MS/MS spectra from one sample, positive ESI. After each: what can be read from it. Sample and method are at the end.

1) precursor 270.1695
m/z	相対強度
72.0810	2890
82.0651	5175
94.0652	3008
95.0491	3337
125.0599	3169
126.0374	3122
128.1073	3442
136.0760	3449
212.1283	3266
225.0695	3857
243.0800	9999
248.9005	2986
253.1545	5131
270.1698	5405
Small ions: 136.0760 C8H10NO+, 128.1073 C7H14NO+, 125.0599 C7H9O2+, 95.0491 C6H7O+, 94.0652 C6H8N+, 82.0651 C5H8N+, 72.0810 C4H10N+. Formula: undetermined. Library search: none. Eluted at 1.7 min.

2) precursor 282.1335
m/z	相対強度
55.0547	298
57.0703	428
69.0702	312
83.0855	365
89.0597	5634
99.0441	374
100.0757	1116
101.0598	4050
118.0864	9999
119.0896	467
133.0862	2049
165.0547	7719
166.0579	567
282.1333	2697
Ion C14H20NO5+, likely [M+H]+ of C14H19NO5; structure open. (p = 0.71). Eluted at 1.7 min.
Peak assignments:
  57.0703 C4H9+
  89.0597 C4H9O2+
  100.0757 C5H10NO+
  101.0598 C5H9O2+
  118.0864 C5H12NO2+
  133.0862 C6H13O3+
  165.0547 C9H9O3+
  282.1333 C14H20NO5+ precursor

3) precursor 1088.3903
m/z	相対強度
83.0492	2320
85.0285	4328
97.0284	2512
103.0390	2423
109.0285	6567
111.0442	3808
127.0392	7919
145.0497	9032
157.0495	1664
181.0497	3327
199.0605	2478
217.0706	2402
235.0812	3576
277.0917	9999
Small ions: 145.0497 C6H9O4+, 127.0392 C6H7O3+, 111.0442 C6H7O2+, 109.0285 C6H5O2+, 103.0390 C4H7O3+, 97.0284 C5H5O2+, 85.0285 C4H5O2+, 83.0492 C5H7O+. Formula: undetermined. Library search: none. Eluted at 2.2 min.

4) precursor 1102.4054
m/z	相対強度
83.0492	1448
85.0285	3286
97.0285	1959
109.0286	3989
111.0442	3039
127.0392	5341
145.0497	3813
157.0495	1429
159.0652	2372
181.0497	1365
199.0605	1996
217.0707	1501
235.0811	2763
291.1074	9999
Small ions: 145.0497 C6H9O4+, 127.0392 C6H7O3+, 111.0442 C6H7O2+, 109.0286 C6H5O2+, 97.0285 C5H5O2+, 85.0285 C4H5O2+, 83.0492 C5H7O+. Formula: undetermined. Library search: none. Eluted at 2.3 min.

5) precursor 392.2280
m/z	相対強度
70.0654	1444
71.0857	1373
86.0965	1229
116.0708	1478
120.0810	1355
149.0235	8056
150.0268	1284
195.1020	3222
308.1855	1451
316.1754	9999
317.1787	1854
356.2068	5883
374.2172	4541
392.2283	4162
Best ion formula, uncertain: C18H34NO8+. (p = 0.81). Eluted at 2.4 min.
Peak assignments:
  70.0654 C4H8N+
  71.0857 C5H11+
  86.0965 C5H12N+
  116.0708 C5H10NO2+
  120.0810 C8H10N+
  149.0235 C8H5O3+
  195.1020 C11H15O3+
  308.1855 C17H26NO4+ (loss of CH8O4)
  316.1754 C15H26NO6+ (loss of C3H8O2)
  356.2068 C18H30NO6+ (loss of 2 H2O)
  374.2172 C18H32NO7+ (loss of H2O)
  392.2283 C18H34NO8+ precursor

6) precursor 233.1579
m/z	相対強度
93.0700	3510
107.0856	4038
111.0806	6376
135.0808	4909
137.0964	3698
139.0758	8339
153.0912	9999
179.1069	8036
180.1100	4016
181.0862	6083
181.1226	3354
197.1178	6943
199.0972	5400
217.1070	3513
Ion C11H22NO4+, likely [M+NH4]+ of C11H18O4; structure open. The selected precursor is its M+1 isotope peak. (p = 0.92). Eluted at 2.4 min.

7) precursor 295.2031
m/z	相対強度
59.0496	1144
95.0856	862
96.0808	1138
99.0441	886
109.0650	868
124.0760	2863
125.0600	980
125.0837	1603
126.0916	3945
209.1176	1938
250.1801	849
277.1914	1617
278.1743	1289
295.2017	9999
Small ions: 126.0916 C7H12NO+, 125.0600 C7H9O2+, 124.0760 C7H10NO+, 109.0650 C7H9O+, 99.0441 C5H7O2+, 96.0808 C6H10N+, 95.0856 C7H11+, 59.0496 C3H7O+. Formula: undetermined. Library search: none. Eluted at 2.7 min.

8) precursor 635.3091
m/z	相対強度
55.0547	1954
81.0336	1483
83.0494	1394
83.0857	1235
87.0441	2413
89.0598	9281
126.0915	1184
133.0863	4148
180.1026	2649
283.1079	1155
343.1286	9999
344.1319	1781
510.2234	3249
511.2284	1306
Best ion formula, uncertain: C34H43N4O8+. (p = 0.65). Eluted at 3.3 min.
Peak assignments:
  55.0547 C4H7+
  81.0336 C5H5O+
  83.0494 C5H7O+
  83.0857 C6H11+
  87.0441 C4H7O2+
  126.0915 C7H12NO+
  180.1026 C10H14NO2+
  283.1079 C16H15N2O3+
  343.1286 C18H19N2O5+
  510.2234 C27H32N3O7+

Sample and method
Sample origin: Homo sapiens
MS platform: Q Exactive
Study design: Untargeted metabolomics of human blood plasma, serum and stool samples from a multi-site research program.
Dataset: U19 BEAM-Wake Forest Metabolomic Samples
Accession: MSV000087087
